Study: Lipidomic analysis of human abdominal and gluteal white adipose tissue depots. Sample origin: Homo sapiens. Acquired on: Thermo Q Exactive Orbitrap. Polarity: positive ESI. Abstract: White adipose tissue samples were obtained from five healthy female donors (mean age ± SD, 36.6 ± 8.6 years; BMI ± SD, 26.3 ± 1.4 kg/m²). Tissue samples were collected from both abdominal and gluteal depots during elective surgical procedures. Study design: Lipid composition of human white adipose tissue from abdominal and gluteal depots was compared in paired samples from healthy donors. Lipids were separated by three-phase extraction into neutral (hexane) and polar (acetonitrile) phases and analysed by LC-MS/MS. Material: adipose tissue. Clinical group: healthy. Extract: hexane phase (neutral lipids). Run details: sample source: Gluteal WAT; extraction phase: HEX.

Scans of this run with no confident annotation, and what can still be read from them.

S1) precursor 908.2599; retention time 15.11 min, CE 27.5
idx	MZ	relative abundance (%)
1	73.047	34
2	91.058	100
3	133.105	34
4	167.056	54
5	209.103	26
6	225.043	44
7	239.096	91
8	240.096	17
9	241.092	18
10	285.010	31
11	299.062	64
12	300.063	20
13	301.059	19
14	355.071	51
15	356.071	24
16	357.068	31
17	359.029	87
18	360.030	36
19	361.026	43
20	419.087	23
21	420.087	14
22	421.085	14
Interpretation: Likely siloxane background ion. This scan alone may not settle the call. Confidence 0.93.

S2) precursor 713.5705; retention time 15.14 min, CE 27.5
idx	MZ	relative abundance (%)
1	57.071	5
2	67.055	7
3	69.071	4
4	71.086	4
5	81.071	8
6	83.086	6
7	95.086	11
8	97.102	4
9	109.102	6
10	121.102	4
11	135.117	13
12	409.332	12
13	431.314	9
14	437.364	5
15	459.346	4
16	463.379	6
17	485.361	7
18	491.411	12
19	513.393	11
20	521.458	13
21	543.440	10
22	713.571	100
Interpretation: Tentative composition C43H78NaO6+.
Fragment ions: 57.071 C4H9+ | 67.055 C5H7+ | 69.071 C5H9+ | 71.086 C5H11+ | 81.071 C6H9+ | 83.086 C6H11+ | 95.086 C7H11+ | 97.102 C7H13+ | 109.102 C8H13+ | 431.314 C25H44NaO4+ | 459.346 C27H48NaO4+ | 485.361 C29H50NaO4+ | 513.393 C31H54NaO4+ | 543.440 C33H60NaO4+ (C10H18O2 lost) | 713.571 precursor

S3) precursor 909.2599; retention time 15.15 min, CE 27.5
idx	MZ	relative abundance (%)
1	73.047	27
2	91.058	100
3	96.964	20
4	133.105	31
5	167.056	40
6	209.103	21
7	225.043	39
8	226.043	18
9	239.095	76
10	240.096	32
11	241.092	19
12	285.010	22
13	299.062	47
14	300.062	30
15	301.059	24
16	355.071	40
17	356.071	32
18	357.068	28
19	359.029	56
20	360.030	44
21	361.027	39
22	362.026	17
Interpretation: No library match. No confident formula.

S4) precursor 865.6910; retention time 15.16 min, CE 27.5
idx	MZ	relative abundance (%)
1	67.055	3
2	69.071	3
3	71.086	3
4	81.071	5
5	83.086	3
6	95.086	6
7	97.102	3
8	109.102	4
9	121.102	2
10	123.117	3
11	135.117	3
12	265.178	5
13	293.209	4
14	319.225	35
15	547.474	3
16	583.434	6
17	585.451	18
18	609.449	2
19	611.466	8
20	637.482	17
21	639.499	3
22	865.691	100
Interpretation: Tentative composition C53H94NaO7+.
Fragment ions: 67.055 C5H7+ | 69.071 C5H9+ | 71.086 C5H11+ | 81.071 C6H9+ | 83.086 C6H11+ | 95.086 C7H11+ | 97.102 C7H13+ | 109.102 C8H13+ | 265.178 C14H26NaO3+ | 293.209 C16H30NaO3+ | 319.225 C18H32NaO3+ | 585.451 C35H62NaO5+ | 611.466 C37H64NaO5+ | 637.482 C39H66NaO5+ | 639.499 C39H68NaO5+ | 865.691 precursor

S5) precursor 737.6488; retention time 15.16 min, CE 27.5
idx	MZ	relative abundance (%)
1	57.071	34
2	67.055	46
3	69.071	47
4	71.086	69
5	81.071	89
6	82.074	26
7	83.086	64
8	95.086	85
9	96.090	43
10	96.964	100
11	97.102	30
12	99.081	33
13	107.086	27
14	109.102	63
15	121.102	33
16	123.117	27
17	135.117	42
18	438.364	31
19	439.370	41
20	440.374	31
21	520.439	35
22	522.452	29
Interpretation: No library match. No confident formula. Low-mass fragments fit 109.102 C8H13+, 107.086 C8H11+, 99.081 C6H11O+, 97.102 C7H13+, 95.086 C7H11+, 83.086 C6H11+, 81.071 C6H9+, 71.086 C5H11+, 69.071 C5H9+, 67.055 C5H7+, 57.071 C4H9+.

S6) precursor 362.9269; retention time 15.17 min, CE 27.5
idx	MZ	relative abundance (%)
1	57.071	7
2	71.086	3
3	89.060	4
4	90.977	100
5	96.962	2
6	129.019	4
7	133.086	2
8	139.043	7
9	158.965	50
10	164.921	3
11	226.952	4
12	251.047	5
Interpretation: Reads as salt cluster ion (C5H5O10Na6+). Confidence 0.94.

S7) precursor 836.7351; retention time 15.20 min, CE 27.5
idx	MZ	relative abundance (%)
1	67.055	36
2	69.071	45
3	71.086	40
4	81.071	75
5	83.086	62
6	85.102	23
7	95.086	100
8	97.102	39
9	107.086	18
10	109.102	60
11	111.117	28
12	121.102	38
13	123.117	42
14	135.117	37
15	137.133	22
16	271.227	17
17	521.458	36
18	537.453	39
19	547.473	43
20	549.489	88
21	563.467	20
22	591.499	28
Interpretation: Tentative composition C51H98NO7+.
Fragment ions: 67.055 C5H7+ | 69.071 C5H9+ | 71.086 C5H11+ | 81.071 C6H9+ | 83.086 C6H11+ | 85.102 C6H13+ | 95.086 C7H11+ | 97.102 C7H13+ | 107.086 C8H11+ | 109.102 C8H13+ | 111.117 C8H15+ | 137.133 C10H17+ | 271.227 C16H31O3+ | 521.458 C33H61O4+ | 537.453 C33H61O5+ | 547.473 C35H63O4+ | 549.489 C35H65O4+

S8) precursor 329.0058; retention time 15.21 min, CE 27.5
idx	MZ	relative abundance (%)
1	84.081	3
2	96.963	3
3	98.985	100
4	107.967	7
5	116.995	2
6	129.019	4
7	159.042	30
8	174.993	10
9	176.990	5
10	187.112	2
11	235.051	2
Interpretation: Tentative composition C9H19Cl3O4P+. What was isolated is the M+2 isotope of that ion. Confidence 0.86.
